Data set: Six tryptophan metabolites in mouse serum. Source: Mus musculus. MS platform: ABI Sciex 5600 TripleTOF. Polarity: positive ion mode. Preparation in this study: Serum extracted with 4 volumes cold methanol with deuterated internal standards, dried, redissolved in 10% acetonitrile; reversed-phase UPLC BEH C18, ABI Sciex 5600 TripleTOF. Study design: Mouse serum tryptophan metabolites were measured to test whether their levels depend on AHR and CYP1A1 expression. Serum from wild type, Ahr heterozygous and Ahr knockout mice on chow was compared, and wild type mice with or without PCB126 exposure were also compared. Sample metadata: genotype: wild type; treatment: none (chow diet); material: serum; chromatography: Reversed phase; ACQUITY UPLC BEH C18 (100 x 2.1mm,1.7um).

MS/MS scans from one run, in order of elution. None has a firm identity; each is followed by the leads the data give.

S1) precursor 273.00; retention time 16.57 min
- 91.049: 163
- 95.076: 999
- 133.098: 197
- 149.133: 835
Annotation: Likely inorganic or metal-containing ion. A better scan would help confirm this.

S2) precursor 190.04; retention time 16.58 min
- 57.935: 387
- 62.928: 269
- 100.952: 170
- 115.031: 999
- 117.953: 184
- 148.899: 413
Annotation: Likely inorganic or metal-containing ion. A better scan would help confirm this.

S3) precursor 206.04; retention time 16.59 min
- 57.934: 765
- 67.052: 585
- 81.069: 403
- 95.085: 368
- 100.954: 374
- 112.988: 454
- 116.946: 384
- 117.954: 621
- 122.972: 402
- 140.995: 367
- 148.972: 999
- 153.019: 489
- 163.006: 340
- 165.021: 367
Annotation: No annotation.

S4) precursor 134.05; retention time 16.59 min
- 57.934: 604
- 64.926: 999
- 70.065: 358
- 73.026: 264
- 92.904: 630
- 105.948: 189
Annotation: Likely inorganic or metal-containing ion.

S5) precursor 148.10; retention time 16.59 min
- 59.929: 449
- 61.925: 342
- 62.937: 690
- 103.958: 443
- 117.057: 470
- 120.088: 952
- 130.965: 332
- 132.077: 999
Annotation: Likely inorganic or metal-containing ion. A better scan would help confirm this.

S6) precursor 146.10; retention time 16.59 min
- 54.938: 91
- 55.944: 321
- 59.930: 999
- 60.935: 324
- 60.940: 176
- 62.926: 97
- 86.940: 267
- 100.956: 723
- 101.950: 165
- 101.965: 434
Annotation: Likely inorganic or metal-containing ion.

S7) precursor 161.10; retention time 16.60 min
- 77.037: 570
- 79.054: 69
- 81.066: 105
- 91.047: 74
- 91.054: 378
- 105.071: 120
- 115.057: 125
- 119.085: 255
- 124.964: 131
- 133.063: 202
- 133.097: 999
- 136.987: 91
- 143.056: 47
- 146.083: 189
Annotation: Unknown.

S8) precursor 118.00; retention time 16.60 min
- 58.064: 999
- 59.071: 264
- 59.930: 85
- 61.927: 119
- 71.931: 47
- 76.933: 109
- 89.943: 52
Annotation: Likely inorganic or metal-containing ion. A better scan would help confirm this.

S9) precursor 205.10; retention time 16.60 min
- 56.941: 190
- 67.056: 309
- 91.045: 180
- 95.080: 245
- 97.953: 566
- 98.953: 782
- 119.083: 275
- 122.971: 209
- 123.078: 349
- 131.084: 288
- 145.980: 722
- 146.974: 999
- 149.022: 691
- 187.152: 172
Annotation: Unassigned.

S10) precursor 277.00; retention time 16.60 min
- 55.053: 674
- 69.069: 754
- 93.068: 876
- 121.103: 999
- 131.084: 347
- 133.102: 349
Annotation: Likely inorganic or metal-containing ion. A better scan would help confirm this.

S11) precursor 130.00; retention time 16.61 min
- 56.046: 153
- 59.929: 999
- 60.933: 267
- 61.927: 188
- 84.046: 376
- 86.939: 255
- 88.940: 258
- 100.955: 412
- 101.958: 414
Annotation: Likely inorganic or metal-containing ion.

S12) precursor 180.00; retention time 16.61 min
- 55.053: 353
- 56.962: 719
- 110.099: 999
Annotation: Likely inorganic or metal-containing ion. A better scan would help confirm this.

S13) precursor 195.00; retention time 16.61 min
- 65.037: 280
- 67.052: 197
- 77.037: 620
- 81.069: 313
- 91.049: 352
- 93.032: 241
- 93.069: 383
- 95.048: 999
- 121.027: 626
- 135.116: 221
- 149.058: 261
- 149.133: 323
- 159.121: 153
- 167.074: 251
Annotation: Not annotated.

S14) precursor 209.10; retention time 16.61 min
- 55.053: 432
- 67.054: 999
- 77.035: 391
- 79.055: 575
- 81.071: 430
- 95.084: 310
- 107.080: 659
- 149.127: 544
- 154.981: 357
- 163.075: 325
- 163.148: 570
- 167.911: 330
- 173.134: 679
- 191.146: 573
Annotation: Likely inorganic or metal-containing ion. A better scan would help confirm this.

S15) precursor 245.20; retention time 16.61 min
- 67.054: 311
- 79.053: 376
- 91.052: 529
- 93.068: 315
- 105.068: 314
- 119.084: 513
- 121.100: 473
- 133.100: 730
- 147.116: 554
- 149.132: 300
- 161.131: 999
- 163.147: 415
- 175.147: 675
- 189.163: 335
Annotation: Likely inorganic or metal-containing ion. A better scan would help confirm this.

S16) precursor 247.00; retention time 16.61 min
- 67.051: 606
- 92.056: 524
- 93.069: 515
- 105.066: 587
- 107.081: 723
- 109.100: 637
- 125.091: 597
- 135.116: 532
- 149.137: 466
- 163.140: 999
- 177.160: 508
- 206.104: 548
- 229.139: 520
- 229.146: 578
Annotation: Likely inorganic or metal-containing ion. A better scan would help confirm this.

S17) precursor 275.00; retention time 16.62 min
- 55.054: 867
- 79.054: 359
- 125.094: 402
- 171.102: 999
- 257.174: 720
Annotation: Likely inorganic or metal-containing ion. A better scan would help confirm this.

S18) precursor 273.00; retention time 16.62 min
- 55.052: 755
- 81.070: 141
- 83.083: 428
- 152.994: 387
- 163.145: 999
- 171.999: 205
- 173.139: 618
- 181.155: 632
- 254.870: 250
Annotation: Likely inorganic or metal-containing ion. A better scan would help confirm this.

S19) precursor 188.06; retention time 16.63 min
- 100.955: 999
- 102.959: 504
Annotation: Likely inorganic or metal-containing ion. A better scan would help confirm this.

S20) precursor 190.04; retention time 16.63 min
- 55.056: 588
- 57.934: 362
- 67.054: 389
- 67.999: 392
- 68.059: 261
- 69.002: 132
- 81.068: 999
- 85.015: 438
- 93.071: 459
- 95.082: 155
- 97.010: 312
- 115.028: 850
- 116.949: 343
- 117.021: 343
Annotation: Likely inorganic or metal-containing ion. A better scan would help confirm this.

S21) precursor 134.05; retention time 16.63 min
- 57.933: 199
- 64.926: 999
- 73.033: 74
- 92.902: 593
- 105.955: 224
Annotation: Likely inorganic or metal-containing ion.

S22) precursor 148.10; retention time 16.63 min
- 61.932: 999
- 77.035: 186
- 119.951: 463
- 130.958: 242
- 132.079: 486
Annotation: Likely inorganic or metal-containing ion. A better scan would help confirm this.

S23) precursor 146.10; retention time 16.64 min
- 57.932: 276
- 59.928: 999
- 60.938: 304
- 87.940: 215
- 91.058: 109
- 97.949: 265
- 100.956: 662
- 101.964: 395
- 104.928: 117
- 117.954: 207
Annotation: Likely inorganic or metal-containing ion.

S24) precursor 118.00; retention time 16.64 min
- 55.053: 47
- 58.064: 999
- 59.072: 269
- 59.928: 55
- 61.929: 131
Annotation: Likely inorganic or metal-containing ion. A better scan would help confirm this.

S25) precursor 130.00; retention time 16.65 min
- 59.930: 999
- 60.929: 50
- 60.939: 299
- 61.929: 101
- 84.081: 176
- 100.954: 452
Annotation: Likely inorganic or metal-containing ion.

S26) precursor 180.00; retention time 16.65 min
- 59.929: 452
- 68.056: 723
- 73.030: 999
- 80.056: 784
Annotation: Likely inorganic or metal-containing ion. A better scan would help confirm this.

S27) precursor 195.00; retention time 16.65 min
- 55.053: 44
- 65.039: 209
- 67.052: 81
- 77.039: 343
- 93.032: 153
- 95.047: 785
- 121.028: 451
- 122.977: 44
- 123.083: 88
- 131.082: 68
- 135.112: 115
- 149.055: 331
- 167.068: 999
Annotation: Unknown.

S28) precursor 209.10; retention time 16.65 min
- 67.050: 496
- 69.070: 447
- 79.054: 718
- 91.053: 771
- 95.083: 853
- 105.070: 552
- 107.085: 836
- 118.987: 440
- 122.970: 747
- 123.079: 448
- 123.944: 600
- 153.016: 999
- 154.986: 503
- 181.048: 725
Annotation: Likely inorganic or metal-containing ion. A better scan would help confirm this.

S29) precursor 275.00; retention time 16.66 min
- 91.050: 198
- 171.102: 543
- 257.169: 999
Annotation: Likely inorganic or metal-containing ion. A better scan would help confirm this.
